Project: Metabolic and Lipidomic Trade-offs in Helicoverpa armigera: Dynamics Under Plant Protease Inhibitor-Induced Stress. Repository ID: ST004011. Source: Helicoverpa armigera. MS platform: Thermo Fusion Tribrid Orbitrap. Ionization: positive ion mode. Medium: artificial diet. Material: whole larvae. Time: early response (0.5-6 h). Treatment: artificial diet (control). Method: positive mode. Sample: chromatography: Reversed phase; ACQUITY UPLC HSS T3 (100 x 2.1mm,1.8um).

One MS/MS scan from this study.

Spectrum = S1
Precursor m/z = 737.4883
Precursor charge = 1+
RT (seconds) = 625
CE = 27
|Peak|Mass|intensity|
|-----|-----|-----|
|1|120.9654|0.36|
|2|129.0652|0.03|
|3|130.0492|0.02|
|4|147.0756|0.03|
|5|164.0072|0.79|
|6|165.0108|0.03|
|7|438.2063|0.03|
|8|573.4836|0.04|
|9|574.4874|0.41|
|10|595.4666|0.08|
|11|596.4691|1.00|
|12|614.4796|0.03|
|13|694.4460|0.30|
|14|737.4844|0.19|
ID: Likely the lipid PE 34:3 (C39H72NO8P, [M+Na]+). What was isolated is the M+1 isotope of that ion. Estimated probability 0.83.
